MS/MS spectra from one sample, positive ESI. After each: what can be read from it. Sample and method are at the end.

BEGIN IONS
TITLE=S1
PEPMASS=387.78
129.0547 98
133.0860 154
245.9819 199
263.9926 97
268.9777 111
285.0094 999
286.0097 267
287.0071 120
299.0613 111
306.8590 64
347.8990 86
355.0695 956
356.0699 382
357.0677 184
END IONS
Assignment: Reads as siloxane background ion. Estimated probability 0.95. Eluted at 20.4 min.

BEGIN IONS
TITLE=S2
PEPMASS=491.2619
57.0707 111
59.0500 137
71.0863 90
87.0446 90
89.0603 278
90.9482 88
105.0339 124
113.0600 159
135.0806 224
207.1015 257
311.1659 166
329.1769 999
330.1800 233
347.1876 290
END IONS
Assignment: Small ions: 113.0600 C6H9O2+, 89.0603 C4H9O2+, 87.0446 C4H7O2+, 71.0863 C5H11+, 59.0500 C3H7O+, 57.0707 C4H9+. Often a marker: 89.0603 (polyethylene glycol unit); isomers are possible. Formula: undetermined. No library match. Eluted at 20.4 min.

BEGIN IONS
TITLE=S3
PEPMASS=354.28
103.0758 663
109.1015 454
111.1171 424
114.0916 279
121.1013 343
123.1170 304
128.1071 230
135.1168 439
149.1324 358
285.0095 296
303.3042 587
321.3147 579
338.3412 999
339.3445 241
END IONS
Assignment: Small ions: 135.1168 C10H15+, 123.1170 C9H15+, 121.1013 C9H13+, 114.0916 C6H12NO+, 111.1171 C8H15+, 109.1015 C8H13+, 103.0758 C5H11O2+. Formula: undetermined. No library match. Eluted at 20.4 min.

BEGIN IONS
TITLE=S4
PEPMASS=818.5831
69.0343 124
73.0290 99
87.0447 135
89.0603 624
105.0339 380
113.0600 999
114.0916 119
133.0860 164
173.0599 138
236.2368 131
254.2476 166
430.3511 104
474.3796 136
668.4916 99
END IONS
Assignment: Small ions: 114.0916 C6H12NO+, 113.0600 C6H9O2+, 89.0603 C4H9O2+, 87.0447 C4H7O2+, 73.0290 C3H5O2+, 69.0343 C4H5O+. Often a marker: 89.0603 (polyethylene glycol unit); isomers are possible. Formula: undetermined. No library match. Eluted at 20.4 min.

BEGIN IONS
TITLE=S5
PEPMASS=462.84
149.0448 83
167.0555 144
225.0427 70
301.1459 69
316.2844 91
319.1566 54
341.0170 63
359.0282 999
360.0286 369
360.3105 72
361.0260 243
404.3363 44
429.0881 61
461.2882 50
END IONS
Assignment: Reads as siloxane background ion. Estimated probability 0.95. Eluted at 20.3 min.

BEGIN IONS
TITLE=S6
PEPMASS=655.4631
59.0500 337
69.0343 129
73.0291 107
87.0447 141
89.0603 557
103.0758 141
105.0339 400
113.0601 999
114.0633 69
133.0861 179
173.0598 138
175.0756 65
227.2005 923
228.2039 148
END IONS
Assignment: Small ions: 113.0601 C6H9O2+, 103.0758 C5H11O2+, 89.0603 C4H9O2+, 87.0447 C4H7O2+, 73.0291 C3H5O2+, 69.0343 C4H5O+, 59.0500 C3H7O+. Often a marker: 89.0603 (polyethylene glycol unit); isomers are possible. Formula: undetermined. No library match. Eluted at 20.3 min.

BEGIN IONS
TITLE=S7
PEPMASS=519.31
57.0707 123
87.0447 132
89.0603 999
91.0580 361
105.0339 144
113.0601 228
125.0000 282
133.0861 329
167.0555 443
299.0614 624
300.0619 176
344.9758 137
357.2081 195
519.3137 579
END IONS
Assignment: Small ions: 113.0601 C6H9O2+, 89.0603 C4H9O2+, 87.0447 C4H7O2+, 57.0707 C4H9+. Often a marker: 89.0603 (polyethylene glycol unit); isomers are possible. Formula: undetermined. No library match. Eluted at 20.4 min.

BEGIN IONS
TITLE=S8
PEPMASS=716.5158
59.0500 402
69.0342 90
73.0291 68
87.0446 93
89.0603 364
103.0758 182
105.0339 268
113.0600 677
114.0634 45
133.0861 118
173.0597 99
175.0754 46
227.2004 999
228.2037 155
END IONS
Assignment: Small ions: 113.0600 C6H9O2+, 103.0758 C5H11O2+, 89.0603 C4H9O2+, 87.0446 C4H7O2+, 73.0291 C3H5O2+, 69.0342 C4H5O+, 59.0500 C3H7O+. Often a marker: 89.0603 (polyethylene glycol unit); isomers are possible. Formula: undetermined. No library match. Eluted at 20.4 min.

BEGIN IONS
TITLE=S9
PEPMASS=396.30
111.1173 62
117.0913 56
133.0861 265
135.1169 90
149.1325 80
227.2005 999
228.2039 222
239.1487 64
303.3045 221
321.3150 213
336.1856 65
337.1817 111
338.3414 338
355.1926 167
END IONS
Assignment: Small ions: 149.1325 C11H17+, 135.1169 C10H15+, 133.0861 C6H13O3+, 117.0913 C6H13O2+, 111.1173 C8H15+. Often a marker: 133.0861 (polyethylene glycol unit); isomers are possible. Formula: undetermined. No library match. Eluted at 20.3 min.

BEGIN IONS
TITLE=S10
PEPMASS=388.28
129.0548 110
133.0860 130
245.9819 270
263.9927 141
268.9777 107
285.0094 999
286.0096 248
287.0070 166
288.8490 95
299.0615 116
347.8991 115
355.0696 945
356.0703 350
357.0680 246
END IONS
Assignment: Small ions: 129.0548 C6H9O3+. Formula: undetermined. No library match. Eluted at 20.4 min.

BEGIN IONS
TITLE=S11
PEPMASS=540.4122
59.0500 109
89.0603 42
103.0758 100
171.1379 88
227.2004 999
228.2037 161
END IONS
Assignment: Small ions: 103.0758 C5H11O2+, 59.0500 C3H7O+. Formula: undetermined. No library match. Eluted at 20.3 min.

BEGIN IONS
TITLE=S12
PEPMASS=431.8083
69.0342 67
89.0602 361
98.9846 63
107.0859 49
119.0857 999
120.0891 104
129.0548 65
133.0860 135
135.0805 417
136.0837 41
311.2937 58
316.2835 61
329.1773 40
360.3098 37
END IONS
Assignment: Small ions: 129.0548 C6H9O3+, 119.0857 C9H11+, 89.0602 C4H9O2+, 69.0342 C4H5O+. Often a marker: 89.0602 (polyethylene glycol unit); isomers are possible. Formula: undetermined. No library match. Eluted at 20.4 min.

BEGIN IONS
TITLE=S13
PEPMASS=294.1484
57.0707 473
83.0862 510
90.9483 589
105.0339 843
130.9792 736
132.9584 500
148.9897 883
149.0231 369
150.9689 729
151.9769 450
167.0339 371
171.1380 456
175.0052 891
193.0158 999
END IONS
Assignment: Small ions: 83.0862 C6H11+, 57.0707 C4H9+. Formula: undetermined. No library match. Eluted at 20.3 min.

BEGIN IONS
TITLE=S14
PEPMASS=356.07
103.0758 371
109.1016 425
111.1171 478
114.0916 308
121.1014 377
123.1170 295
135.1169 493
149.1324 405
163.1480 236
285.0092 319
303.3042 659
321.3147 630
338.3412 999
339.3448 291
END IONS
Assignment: Small ions: 135.1169 C10H15+, 123.1170 C9H15+, 121.1014 C9H13+, 114.0916 C6H12NO+, 111.1171 C8H15+, 109.1016 C8H13+, 103.0758 C5H11O2+. Formula: undetermined. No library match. Eluted at 20.4 min.

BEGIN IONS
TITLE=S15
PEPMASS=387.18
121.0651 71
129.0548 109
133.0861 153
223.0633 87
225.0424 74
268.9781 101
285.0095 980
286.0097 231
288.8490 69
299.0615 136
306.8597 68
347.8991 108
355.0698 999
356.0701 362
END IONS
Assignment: Reads as siloxane background ion. Estimated probability 0.95. Eluted at 20.3 min.

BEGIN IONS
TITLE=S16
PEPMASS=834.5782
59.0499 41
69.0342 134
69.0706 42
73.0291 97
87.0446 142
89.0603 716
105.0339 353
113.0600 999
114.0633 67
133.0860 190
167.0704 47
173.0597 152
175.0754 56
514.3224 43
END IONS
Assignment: Small ions: 113.0600 C6H9O2+, 89.0603 C4H9O2+, 87.0446 C4H7O2+, 73.0291 C3H5O2+, 69.0342 C4H5O+. Often a marker: 89.0603 (polyethylene glycol unit); isomers are possible. Formula: undetermined. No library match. Eluted at 20.3 min.

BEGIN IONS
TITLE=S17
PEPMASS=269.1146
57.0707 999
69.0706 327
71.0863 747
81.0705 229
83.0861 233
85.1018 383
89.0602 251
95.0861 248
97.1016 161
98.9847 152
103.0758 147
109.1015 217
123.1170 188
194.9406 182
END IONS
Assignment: Small ions: 123.1170 C9H15+, 109.1015 C8H13+, 103.0758 C5H11O2+, 97.1016 C7H13+, 95.0861 C7H11+, 89.0602 C4H9O2+, 85.1018 C6H13+, 83.0861 C6H11+, 81.0705 C6H9+, 71.0863 C5H11+, 69.0706 C5H9+, 57.0707 C4H9+. Often a marker: 89.0602 (polyethylene glycol unit); isomers are possible. Formula: undetermined. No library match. Eluted at 20.4 min.

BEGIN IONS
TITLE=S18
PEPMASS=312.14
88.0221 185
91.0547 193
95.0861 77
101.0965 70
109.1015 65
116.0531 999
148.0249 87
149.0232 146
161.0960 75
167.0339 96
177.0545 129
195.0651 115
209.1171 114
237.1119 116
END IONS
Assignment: Small ions: 109.1015 C8H13+, 101.0965 C6H13O+, 95.0861 C7H11+, 91.0547 C7H7+. Often a marker: 91.0547 (benzyl or tropylium); isomers are possible. Formula: undetermined. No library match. Eluted at 20.4 min.

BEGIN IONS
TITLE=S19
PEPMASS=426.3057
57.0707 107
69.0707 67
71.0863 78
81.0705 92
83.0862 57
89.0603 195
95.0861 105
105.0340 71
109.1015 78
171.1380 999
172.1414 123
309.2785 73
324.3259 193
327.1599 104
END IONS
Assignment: Small ions: 109.1015 C8H13+, 95.0861 C7H11+, 89.0603 C4H9O2+, 83.0862 C6H11+, 81.0705 C6H9+, 71.0863 C5H11+, 69.0707 C5H9+. Often a marker: 89.0603 (polyethylene glycol unit); isomers are possible. Formula: undetermined. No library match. Eluted at 20.4 min.

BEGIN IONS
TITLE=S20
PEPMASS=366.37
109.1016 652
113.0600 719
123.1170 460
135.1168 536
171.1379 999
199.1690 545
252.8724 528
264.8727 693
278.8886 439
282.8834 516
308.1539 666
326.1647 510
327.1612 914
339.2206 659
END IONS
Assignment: Small ions: 135.1168 C10H15+, 123.1170 C9H15+, 113.0600 C6H9O2+, 109.1016 C8H13+. Formula: undetermined. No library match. Eluted at 20.2 min.

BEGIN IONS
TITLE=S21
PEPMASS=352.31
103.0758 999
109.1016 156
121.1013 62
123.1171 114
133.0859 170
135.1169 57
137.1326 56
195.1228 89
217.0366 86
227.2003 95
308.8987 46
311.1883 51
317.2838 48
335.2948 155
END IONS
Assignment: Small ions: 137.1326 C10H17+, 135.1169 C10H15+, 123.1171 C9H15+, 121.1013 C9H13+, 109.1016 C8H13+, 103.0758 C5H11O2+. Formula: undetermined. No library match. Eluted at 20.4 min.

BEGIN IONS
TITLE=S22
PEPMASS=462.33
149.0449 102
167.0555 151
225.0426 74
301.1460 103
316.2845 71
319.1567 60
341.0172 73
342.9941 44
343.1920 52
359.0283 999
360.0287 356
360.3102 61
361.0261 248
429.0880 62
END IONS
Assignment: Reads as siloxane background ion. Estimated probability 0.95. Eluted at 20.2 min.

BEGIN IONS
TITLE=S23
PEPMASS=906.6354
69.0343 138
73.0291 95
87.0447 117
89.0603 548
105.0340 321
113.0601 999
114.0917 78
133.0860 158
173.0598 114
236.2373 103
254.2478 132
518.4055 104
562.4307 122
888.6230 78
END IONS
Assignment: Small ions: 114.0917 C6H12NO+, 113.0601 C6H9O2+, 89.0603 C4H9O2+, 87.0447 C4H7O2+, 73.0291 C3H5O2+, 69.0343 C4H5O+. Often a marker: 89.0603 (polyethylene glycol unit); isomers are possible. Formula: undetermined. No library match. Eluted at 20.2 min.

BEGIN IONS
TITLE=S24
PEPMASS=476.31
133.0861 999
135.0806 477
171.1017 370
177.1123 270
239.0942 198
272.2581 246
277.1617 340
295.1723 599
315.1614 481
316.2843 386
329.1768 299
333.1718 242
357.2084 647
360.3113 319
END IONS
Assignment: Small ions: 135.0806 C9H11O+, 133.0861 C6H13O3+. Often a marker: 133.0861 (polyethylene glycol unit); isomers are possible. Formula: undetermined. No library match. Eluted at 20.3 min.

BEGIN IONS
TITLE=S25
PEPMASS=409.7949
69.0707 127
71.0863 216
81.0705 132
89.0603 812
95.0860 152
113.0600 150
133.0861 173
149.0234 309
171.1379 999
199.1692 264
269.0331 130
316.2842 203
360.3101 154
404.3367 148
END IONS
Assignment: Small ions: 133.0861 C6H13O3+, 113.0600 C6H9O2+, 95.0860 C7H11+, 89.0603 C4H9O2+, 81.0705 C6H9+, 71.0863 C5H11+, 69.0707 C5H9+. Often a marker: 133.0861 (polyethylene glycol unit), 89.0603 (polyethylene glycol unit); isomers are possible. Formula: undetermined. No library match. Eluted at 20.4 min.

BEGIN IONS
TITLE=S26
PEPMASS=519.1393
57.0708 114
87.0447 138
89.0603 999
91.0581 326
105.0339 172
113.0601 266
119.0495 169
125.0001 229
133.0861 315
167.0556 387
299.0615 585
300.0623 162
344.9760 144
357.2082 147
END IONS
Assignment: Reads as metal adduct ion. Estimated probability 0.79. Eluted at 20.3 min.

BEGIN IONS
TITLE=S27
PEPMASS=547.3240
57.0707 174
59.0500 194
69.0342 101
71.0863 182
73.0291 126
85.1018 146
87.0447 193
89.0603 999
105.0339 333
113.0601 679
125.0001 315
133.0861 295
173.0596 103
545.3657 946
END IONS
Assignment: Small ions: 113.0601 C6H9O2+, 89.0603 C4H9O2+, 87.0447 C4H7O2+, 85.1018 C6H13+, 73.0291 C3H5O2+, 71.0863 C5H11+, 69.0342 C4H5O+, 59.0500 C3H7O+. Often a marker: 89.0603 (polyethylene glycol unit); isomers are possible. Formula: undetermined. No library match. Eluted at 20.3 min.

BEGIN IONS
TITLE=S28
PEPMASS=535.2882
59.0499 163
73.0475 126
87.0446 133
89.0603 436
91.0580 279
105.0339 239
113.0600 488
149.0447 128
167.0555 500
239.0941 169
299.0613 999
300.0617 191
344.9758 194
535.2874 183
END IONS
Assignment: Small ions: 113.0600 C6H9O2+, 89.0603 C4H9O2+, 87.0446 C4H7O2+, 59.0499 C3H7O+. Often a marker: 89.0603 (polyethylene glycol unit); isomers are possible. Formula: undetermined. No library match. Eluted at 20.3 min.

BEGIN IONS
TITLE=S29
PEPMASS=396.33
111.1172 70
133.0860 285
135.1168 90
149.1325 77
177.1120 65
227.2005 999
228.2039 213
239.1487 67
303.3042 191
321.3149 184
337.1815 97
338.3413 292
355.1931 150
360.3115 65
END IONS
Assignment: Small ions: 149.1325 C11H17+, 135.1168 C10H15+, 111.1172 C8H15+. Formula: undetermined. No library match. Eluted at 20.3 min.

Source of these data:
Organism: Theonella swinhoei
MS platform: Q Exactive
Preparation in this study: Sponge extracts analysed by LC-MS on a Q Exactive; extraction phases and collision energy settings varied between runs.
Data set: Theonella swinhoei (white chemotype)
